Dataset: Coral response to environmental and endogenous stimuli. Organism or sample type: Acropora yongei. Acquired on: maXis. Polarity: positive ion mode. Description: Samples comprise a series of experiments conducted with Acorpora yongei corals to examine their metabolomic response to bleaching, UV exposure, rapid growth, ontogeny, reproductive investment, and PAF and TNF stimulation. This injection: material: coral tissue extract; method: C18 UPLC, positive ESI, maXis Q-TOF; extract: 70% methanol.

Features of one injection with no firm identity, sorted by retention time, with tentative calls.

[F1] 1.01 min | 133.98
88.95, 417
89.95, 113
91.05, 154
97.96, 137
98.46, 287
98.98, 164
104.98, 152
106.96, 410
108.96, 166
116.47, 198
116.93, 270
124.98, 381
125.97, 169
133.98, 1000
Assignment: Reads as inorganic or metal-containing ion. A better scan would help confirm this. (p = 0.65)

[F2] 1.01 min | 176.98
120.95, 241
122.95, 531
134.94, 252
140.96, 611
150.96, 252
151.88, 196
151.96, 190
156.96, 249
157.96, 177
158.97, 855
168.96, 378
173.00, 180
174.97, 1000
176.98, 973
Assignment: Reads as inorganic or metal-containing ion. A better scan would help confirm this. (p = 0.63)

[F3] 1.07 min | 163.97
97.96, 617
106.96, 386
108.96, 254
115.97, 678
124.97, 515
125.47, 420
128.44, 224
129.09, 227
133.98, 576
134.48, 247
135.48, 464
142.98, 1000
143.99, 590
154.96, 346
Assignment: Reads as inorganic or metal-containing ion. A better scan would help confirm this. (p = 0.57)

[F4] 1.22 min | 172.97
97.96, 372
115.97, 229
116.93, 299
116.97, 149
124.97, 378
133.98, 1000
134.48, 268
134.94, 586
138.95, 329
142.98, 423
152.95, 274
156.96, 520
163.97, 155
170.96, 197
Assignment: Reads as inorganic or metal-containing ion. A better scan would help confirm this. (p = 0.78)

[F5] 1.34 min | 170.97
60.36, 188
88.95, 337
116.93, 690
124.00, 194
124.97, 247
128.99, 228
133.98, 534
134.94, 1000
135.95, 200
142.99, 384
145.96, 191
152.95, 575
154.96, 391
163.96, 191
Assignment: Reads as inorganic or metal-containing ion. A better scan would help confirm this. (p = 0.75)

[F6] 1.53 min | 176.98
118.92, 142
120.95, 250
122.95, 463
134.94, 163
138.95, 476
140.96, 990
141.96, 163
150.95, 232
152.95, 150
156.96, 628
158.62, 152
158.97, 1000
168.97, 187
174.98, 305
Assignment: Reads as inorganic or metal-containing ion. A better scan would help confirm this. (p = 0.76)

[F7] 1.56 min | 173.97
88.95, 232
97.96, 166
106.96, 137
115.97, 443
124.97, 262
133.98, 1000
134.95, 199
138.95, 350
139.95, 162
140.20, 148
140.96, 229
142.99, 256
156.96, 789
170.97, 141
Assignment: Reads as inorganic or metal-containing ion. A better scan would help confirm this. (p = 0.73)

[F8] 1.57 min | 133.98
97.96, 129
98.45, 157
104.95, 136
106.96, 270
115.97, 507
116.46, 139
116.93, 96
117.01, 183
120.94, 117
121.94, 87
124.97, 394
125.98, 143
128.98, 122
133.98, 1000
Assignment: Reads as inorganic or metal-containing ion. A better scan would help confirm this. (p = 0.74)

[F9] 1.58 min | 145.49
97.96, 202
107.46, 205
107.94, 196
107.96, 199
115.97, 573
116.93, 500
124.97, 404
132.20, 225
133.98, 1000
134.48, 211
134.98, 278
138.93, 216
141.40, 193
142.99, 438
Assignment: Reads as inorganic or metal-containing ion. A better scan would help confirm this. (p = 0.61)

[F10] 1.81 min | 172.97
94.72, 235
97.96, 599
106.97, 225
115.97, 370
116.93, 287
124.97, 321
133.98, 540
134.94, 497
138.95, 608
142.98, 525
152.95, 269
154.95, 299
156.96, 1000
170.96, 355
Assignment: Reads as inorganic or metal-containing ion. A better scan would help confirm this. (p = 0.77)

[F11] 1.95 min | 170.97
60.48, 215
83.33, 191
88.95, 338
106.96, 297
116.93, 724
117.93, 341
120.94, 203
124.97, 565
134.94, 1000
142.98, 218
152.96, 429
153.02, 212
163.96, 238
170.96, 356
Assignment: Reads as inorganic or metal-containing ion. A better scan would help confirm this. (p = 0.59)

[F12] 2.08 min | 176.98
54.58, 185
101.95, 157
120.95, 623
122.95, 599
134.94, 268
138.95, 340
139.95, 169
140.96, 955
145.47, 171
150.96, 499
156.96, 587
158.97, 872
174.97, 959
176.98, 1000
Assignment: Reads as inorganic or metal-containing ion. A better scan would help confirm this. (p = 0.72)

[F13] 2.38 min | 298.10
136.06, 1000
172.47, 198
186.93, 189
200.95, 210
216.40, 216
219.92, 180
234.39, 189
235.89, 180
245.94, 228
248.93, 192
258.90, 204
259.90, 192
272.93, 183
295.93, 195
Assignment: Ion formula probably C11H16N5O3S+. A better scan would help confirm this.

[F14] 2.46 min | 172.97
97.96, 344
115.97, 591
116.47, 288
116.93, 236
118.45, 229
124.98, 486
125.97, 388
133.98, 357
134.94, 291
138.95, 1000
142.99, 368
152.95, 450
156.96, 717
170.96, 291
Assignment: Reads as inorganic or metal-containing ion. A better scan would help confirm this. (p = 0.78)

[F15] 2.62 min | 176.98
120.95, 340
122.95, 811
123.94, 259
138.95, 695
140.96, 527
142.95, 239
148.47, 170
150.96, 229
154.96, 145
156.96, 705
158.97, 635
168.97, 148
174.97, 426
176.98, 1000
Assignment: Reads as inorganic or metal-containing ion. A better scan would help confirm this. (p = 0.51)
